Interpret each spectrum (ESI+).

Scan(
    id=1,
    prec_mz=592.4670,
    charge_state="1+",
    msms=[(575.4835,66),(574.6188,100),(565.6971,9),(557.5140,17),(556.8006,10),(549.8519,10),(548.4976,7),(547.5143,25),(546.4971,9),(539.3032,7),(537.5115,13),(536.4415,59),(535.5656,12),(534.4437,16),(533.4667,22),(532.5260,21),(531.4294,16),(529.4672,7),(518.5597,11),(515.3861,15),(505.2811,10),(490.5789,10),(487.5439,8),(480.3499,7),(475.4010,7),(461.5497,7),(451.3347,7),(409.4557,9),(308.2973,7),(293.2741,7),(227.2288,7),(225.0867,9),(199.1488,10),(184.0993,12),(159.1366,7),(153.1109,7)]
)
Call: Ion formula C32H67NO6P+; adduct and structure open. This scan alone may not settle the call. It comes off at 2374 s.

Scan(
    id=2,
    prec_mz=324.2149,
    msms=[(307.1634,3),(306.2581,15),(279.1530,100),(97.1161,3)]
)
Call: Ion formula probably C18H30NO4+. This scan alone may not settle the call. It comes off at 2365 s.

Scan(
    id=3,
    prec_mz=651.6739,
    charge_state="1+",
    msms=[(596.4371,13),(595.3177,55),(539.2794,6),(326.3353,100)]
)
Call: Ion formula C42H87N2O2+; adduct and structure open. This scan alone may not settle the call. Some main peaks are unassigned, so the spectrum may be mixed. It comes off at 2377 s.

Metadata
Source: Homo sapiens
MS platform: LTQ Orbitrap Velos
Preparation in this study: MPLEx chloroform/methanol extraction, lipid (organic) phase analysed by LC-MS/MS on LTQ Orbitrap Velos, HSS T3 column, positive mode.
Sample metadata: time: 0 h; method: lipidomics, positive mode, HSS T3 column, LTQ Orbitrap Velos; treatment: mock infection; material: primary human microvascular endothelial cells; extract: MPLEx chloroform phase (lipids)
Project: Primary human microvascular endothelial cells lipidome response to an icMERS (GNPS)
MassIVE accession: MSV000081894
